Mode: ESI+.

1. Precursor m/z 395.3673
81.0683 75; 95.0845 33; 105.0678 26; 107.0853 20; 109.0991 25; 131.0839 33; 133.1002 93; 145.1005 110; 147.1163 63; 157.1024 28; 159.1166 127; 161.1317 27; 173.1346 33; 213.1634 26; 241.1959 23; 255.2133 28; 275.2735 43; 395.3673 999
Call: Ion formula C29H47+; adduct and structure open. This scan alone may not settle the call. Elutes at 413 s.
Peak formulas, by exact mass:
- m/z 395.3673 C29H47+ precursor
- m/z 275.2735 C20H35+
- m/z 213.1634 C16H21+
- m/z 161.1317 C12H17+
- m/z 159.1166 C12H15+
- m/z 147.1163 C11H15+
- m/z 145.1005 C11H13+
- m/z 133.1002 C10H13+
- m/z 107.0853 C8H11+
- m/z 95.0845 C7H11+

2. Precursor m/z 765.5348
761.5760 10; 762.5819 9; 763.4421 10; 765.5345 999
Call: Tentative composition C38H78NaO13+. Another ion of the same compound would help confirm this. Elutes at 413 s.

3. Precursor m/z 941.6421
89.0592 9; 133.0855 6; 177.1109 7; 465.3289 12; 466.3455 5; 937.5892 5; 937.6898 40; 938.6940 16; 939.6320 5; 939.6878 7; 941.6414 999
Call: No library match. No confident formula. Small ions: 133.0855 C6H13O3+, 89.0592 C4H9O2+. Often a marker: 133.0855 (polyethylene glycol unit), 89.0592 (polyethylene glycol unit); isomers are possible. Elutes at 416 s.

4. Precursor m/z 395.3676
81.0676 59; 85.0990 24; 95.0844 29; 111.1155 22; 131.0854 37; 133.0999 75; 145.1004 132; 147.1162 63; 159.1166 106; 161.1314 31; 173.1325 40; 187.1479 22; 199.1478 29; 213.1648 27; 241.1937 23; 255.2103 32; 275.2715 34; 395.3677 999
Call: Tentative composition C29H47+. Likely class: Steroids and steroid derivatives. Elutes at 418 s.
Peak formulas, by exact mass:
- m/z 395.3677 C29H47+ precursor
- m/z 255.2103 C19H27+
- m/z 241.1937 C18H25+
- m/z 199.1478 C15H19+
- m/z 187.1479 C14H19+
- m/z 173.1325 C13H17+
- m/z 161.1314 C12H17+
- m/z 159.1166 C12H15+
- m/z 147.1162 C11H15+
- m/z 145.1004 C11H13+
- m/z 133.0999 C10H13+
- m/z 131.0854 C10H11+
- m/z 95.0844 C7H11+
Ranked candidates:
- Ikshusterol, CCC(CCC(C)C1CCC2C3C(O)C=C4CC(O)CCC4(C)C3CCC12C)C(C)C as [M+H-2H2O]+, p=19%
- Stigmast-4-ene-3,6-diol, CCC(CCC(C)C1CCC2C3CC(O)C4=CC(O)CCC4(C)C3CCC12C)C(C)C as [M+H-2H2O]+, p=4%
- CCC(CCC(C)C1CCC2C3C=CC4=CC=CCC4(C)C3CCC12C)C(C)C as [M+H]+, p=4%
- other, p=73%

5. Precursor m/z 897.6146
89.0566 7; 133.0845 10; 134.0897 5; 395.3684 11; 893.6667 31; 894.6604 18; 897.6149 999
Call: Tentative composition C44H90NaO16+. Another ion of the same compound would help confirm this. Elutes at 418 s.

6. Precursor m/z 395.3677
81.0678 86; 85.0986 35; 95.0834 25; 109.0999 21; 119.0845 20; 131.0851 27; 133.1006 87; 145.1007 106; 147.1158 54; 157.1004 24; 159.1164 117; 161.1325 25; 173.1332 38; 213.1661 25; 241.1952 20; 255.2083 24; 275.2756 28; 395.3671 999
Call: Tentative composition C29H47+. Likely class: Steroids and steroid derivatives. Elutes at 419 s.
Peak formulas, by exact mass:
- m/z 395.3671 C29H47+ precursor
- m/z 241.1952 C18H25+
- m/z 173.1332 C13H17+
- m/z 161.1325 C12H17+
- m/z 159.1164 C12H15+
- m/z 157.1004 C12H13+
- m/z 147.1158 C11H15+
- m/z 145.1007 C11H13+
- m/z 133.1006 C10H13+
- m/z 131.0851 C10H11+
- m/z 119.0845 C9H11+
Ranked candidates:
- Ikshusterol, CCC(CCC(C)C1CCC2C3C(O)C=C4CC(O)CCC4(C)C3CCC12C)C(C)C as [M+H-2H2O]+, p=19%
- Stigmast-4-ene-3,6-diol, CCC(CCC(C)C1CCC2C3CC(O)C4=CC(O)CCC4(C)C3CCC12C)C(C)C as [M+H-2H2O]+, p=4%
- CCC(CCC(C)C1CCC2C3C=CC4=CC=CCC4(C)C3CCC12C)C(C)C as [M+H]+, p=4%
- other, p=73%

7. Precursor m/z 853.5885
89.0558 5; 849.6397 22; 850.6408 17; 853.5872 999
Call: Tentative composition C42H86NaO15+. Another ion of the same compound would help confirm this. Elutes at 419 s.

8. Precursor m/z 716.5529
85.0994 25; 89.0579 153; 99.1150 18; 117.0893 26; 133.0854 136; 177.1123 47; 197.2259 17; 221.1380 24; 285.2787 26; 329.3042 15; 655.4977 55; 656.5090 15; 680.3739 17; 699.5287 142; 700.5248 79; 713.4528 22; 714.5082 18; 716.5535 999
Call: Tentative composition C36H78NO12+. This scan alone may not settle the call. Elutes at 422 s.

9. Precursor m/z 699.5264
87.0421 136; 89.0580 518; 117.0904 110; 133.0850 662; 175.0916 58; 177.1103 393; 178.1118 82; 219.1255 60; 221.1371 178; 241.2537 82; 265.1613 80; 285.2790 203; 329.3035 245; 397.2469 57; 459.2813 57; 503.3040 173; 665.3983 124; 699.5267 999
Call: Ion C36H75O12+, likely [M+H]+ of C36H74O12; structure open. This scan alone may not settle the call. Elutes at 422 s.
Peak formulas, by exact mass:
- m/z 699.5267 C36H75O12+ precursor
- m/z 503.3040 C22H47O12+
- m/z 459.2813 C20H43O11+
- m/z 329.3035 C20H41O3+
- m/z 285.2790 C18H37O2+
- m/z 221.1371 C10H21O5+
- m/z 133.0850 C6H13O3+
- m/z 117.0904 C6H13O2+
Ranked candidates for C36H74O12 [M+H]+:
- CCCCCCCCCCCCCCOCCOCCOCCOCCOCCOCCOCCOCCOCCOCCOCCO, p=10%
- CCCCCCCCCCCCOCCCCOCCOCCOCCOCCOCCOCCOCCOCCOCCOCCO, p=3%
- other, p=87%

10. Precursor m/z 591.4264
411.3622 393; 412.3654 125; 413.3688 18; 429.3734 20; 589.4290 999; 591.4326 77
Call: Ion C35H59O7+, likely [M+H]+ of C35H58O7; structure open. Some main peaks are unassigned, so the spectrum may be mixed. Elutes at 424 s.

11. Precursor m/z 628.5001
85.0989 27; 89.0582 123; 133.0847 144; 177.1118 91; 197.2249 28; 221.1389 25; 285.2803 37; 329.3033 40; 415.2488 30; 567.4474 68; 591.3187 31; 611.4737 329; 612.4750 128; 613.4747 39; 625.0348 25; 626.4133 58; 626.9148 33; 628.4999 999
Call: Ion C32H70NO10+, likely [M+NH4]+ of C32H66O10; structure open. This scan alone may not settle the call. Elutes at 425 s.
Peak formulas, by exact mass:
- m/z 628.4999 C32H70NO10+ precursor
- m/z 611.4737 C32H67O10+ (NH3 lost)
- m/z 567.4474 C30H63O9+ (C2H7NO lost)
- m/z 329.3033 C20H41O3+
- m/z 221.1389 C10H21O5+
- m/z 177.1118 C8H17O4+
- m/z 133.0847 C6H13O3+
Ranked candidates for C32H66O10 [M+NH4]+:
- CCCCCCCCCCCCCCOCCOCCOCCOCCOCCOCCOCCOCCOCCO, p=30%
- CCCCCCCCOCCOCCOCCOCCOCCOCCOCCOCCOCCOCCCCCC, p=8%
- other, p=62%

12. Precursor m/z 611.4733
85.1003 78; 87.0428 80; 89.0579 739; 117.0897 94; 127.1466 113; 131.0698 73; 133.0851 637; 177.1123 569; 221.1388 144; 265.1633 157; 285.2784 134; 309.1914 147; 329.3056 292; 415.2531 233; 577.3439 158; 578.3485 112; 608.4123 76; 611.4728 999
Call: Ion formula C32H67O10+; adduct and structure open. Likely class: Organooxygen compounds. Elutes at 425 s.
Peak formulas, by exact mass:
- m/z 611.4728 C32H67O10+ precursor
- m/z 415.2531 C18H39O10+
- m/z 329.3056 C20H41O3+
- m/z 309.1914 C14H29O7+
- m/z 285.2784 C18H37O2+
- m/z 265.1633 C12H25O6+
- m/z 221.1388 C10H21O5+
- m/z 177.1123 C8H17O4+
- m/z 133.0851 C6H13O3+
- m/z 131.0698 C6H11O3+
- m/z 85.1003 C6H13+

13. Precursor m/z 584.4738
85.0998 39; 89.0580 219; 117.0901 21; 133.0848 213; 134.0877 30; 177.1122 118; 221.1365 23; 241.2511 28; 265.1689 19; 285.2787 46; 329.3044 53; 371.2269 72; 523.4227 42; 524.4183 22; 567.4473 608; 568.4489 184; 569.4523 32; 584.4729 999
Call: Tentatively CCCCCCCCCCCCCCOCCOCCOCCOCCOCCOCCOCCOCCO or a related isomer (C30H62O9, [M+NH4]+). This scan alone may not settle the call. Elutes at 426 s.
Peak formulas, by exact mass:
- m/z 584.4729 C30H66NO9+ precursor
- m/z 567.4473 C30H63O9+ (NH3 lost)
- m/z 371.2269 C16H35O9+
- m/z 285.2787 C18H37O2+
- m/z 241.2511 C16H33O+
- m/z 177.1122 C8H17O4+
- m/z 133.0848 C6H13O3+
Ranked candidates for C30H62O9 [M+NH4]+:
- CCCCCCCCCCCCCCOCCOCCOCCOCCOCCOCCOCCOCCO, p=62%
- other, p=38%

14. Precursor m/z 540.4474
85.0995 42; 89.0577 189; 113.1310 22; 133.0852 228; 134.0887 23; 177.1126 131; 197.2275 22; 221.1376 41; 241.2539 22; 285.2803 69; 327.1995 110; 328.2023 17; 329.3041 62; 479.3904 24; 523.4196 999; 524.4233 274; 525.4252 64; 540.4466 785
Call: Tentative composition C28H62NO8+. This scan alone may not settle the call. Elutes at 426 s.
Peak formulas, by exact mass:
- m/z 540.4466 C28H62NO8+ precursor
- m/z 523.4196 C28H59O8+ (NH3 lost)
- m/z 327.1995 C14H31O8+
Ranked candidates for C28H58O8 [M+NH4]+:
- CCCCCCCCCCCCCCOCCOCCOCCOCCOCCOCCOCCO, p=24%
- other, p=76%

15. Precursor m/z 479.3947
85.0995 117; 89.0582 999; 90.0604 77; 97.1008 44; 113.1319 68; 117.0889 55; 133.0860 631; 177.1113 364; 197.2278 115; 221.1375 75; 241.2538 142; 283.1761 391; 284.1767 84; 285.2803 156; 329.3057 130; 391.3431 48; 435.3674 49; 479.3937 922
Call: Tentative composition C26H55O7+. This scan alone may not settle the call. Elutes at 427 s.

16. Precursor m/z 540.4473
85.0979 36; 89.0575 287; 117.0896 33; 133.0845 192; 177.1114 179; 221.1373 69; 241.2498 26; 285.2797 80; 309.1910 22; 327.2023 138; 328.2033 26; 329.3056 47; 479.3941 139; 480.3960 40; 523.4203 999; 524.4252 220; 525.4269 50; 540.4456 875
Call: Tentative composition C28H62NO8+. This scan alone may not settle the call. Elutes at 428 s.
Peak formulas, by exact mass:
- m/z 540.4456 C28H62NO8+ precursor
- m/z 523.4203 C28H59O8+ (NH3 lost)
- m/z 479.3941 C26H55O7+ (C2H7NO lost)
Ranked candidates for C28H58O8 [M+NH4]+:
- CCCCCCCCCCCCCCOCCOCCOCCOCCOCCOCCOCCO, p=24%
- other, p=76%

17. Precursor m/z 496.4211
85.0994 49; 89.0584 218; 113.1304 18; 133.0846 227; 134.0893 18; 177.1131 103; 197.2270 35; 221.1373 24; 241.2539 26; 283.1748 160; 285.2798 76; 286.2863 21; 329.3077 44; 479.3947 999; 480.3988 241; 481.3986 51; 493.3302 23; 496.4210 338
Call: Tentative composition C26H58NO7+. This scan alone may not settle the call. Elutes at 428 s.
Peak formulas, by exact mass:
- m/z 496.4210 C26H58NO7+ precursor
- m/z 479.3947 C26H55O7+ (NH3 lost)
- m/z 283.1748 C12H27O7+
Ranked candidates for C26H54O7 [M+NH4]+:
- 3,6,9,12,15,18-Hexaoxadotriacontan-1-ol, CCCCCCCCCCCCCCOCCOCCOCCOCCOCCOCCO, p=24%
- other, p=76%

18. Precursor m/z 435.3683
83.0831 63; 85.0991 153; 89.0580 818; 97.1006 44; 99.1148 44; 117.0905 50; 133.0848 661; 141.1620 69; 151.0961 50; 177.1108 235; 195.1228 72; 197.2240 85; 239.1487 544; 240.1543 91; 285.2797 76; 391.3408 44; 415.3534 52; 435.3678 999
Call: Tentative composition C24H51O6+. This scan alone may not settle the call. Elutes at 429 s.

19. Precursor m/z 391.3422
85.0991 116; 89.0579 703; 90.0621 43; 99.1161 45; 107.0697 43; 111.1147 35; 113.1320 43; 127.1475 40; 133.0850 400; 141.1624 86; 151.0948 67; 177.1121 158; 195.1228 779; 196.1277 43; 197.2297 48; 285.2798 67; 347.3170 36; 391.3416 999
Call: Ion C22H47O5+, likely [M+H]+ of C22H46O5; structure open. This scan alone may not settle the call. Elutes at 430 s.
Peak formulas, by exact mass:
- m/z 391.3416 C22H47O5+ precursor
- m/z 195.1228 C8H19O5+
- m/z 127.1475 C9H19+
- m/z 113.1320 C8H17+
- m/z 107.0697 C4H11O3+
- m/z 99.1161 C7H15+
Ranked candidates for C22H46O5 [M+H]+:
- 2-[2-[2-(2-tetradecoxyethoxy)ethoxy]ethoxy]ethanol, CCCCCCCCCCCCCCOCCOCCOCCOCCO, p=27%
- 2-[2-[2-(2-tetradecan-6-yloxyethoxy)ethoxy]ethoxy]ethanol, CCCCCCCCC(CCCCC)OCCOCCOCCOCCO, p=5%
- 1-[2-[2-[2-(2-hexoxyethoxy)ethoxy]ethoxy]ethoxy]octane, CCCCCCCCOCCOCCOCCOCCOCCCCCC, p=5%
- 1-[2-[2-[2-(2-heptoxyethoxy)ethoxy]ethoxy]ethoxy]heptane, CCCCCCCOCCOCCOCCOCCOCCCCCCC, p=4%
- 2-[2-[2-(2-tetradecan-4-yloxyethoxy)ethoxy]ethoxy]ethanol, CCCCCCCCCCC(CCC)OCCOCCOCCOCCO, p=3%
- other, p=56%

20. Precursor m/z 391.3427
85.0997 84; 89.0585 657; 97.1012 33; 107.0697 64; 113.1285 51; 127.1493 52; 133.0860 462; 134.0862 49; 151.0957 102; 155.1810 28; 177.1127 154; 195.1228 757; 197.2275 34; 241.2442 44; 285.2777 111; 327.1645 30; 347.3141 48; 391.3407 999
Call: Ion C22H47O5+, likely [M+H]+ of C22H46O5; structure open. This scan alone may not settle the call. Elutes at 431 s.
Peak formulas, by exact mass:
- m/z 391.3407 C22H47O5+ precursor
- m/z 347.3141 C20H43O4+ (C2H4O lost)
- m/z 285.2777 C18H37O2+
- m/z 195.1228 C8H19O5+
- m/z 151.0957 C6H15O4+
- m/z 107.0697 C4H11O3+
- m/z 97.1012 C7H13+
Ranked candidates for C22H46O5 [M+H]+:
- 2-[2-[2-(2-tetradecoxyethoxy)ethoxy]ethoxy]ethanol, CCCCCCCCCCCCCCOCCOCCOCCOCCO, p=27%
- 2-[2-[2-(2-tetradecan-6-yloxyethoxy)ethoxy]ethoxy]ethanol, CCCCCCCCC(CCCCC)OCCOCCOCCOCCO, p=5%
- 1-[2-[2-[2-(2-hexoxyethoxy)ethoxy]ethoxy]ethoxy]octane, CCCCCCCCOCCOCCOCCOCCOCCCCCC, p=5%
- 1-[2-[2-[2-(2-heptoxyethoxy)ethoxy]ethoxy]ethoxy]heptane, CCCCCCCOCCOCCOCCOCCOCCCCCCC, p=4%
- 2-[2-[2-(2-tetradecan-4-yloxyethoxy)ethoxy]ethoxy]ethanol, CCCCCCCCCCC(CCC)OCCOCCOCCOCCO, p=3%
- other, p=56%

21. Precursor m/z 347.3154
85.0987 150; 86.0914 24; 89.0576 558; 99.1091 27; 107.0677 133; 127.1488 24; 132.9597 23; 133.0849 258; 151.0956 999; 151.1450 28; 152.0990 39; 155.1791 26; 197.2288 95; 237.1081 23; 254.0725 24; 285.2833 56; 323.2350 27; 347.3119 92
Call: Ion C20H43O4+, likely [M+H]+ of C20H42O4; structure open. This scan alone may not settle the call. Elutes at 432 s.
Peak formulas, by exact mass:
- m/z 347.3119 C20H43O4+ precursor
- m/z 151.0956 C6H15O4+
Ranked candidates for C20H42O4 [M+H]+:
- 2-[2-(2-tetradecoxyethoxy)ethoxy]ethanol, CCCCCCCCCCCCCCOCCOCCOCCO, p=34%
- 2-[2-(2-tetradecan-5-yloxyethoxy)ethoxy]ethanol, CCCCCCCCCC(CCCC)OCCOCCOCCO, p=3%
- other, p=63%

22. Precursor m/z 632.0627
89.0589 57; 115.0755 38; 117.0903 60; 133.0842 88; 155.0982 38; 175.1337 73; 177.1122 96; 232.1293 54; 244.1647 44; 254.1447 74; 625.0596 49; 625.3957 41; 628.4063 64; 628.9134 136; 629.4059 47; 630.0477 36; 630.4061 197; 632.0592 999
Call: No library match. No confident formula. Small ions: 115.0755 C6H11O2+, 89.0589 C4H9O2+. Often a marker: 89.0589 (polyethylene glycol unit); isomers are possible. Elutes at 432 s.

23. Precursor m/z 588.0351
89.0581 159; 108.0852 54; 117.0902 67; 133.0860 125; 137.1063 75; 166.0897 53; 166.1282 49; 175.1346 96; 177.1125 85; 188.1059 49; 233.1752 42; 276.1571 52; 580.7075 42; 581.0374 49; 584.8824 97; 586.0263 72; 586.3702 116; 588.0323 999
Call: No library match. No confident formula. Small ions: 133.0860 C6H13O3+. Often a marker: 133.0860 (polyethylene glycol unit); isomers are possible. Elutes at 434 s.

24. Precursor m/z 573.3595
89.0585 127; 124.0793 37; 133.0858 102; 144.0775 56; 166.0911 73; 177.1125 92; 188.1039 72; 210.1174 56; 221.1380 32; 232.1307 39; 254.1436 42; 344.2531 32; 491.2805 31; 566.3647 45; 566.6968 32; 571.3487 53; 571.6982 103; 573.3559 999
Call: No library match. No confident formula. Small ions: 133.0858 C6H13O3+. Often a marker: 133.0858 (polyethylene glycol unit); isomers are possible. Elutes at 435 s.

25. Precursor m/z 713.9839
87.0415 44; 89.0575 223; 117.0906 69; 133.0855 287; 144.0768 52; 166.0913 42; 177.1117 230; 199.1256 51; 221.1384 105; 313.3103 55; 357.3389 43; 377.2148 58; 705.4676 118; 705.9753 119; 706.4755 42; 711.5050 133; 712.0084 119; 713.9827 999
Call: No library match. No confident formula. Small ions: 133.0855 C6H13O3+, 117.0906 C6H13O2+. Often a marker: 133.0855 (polyethylene glycol unit); isomers are possible. Elutes at 441 s.
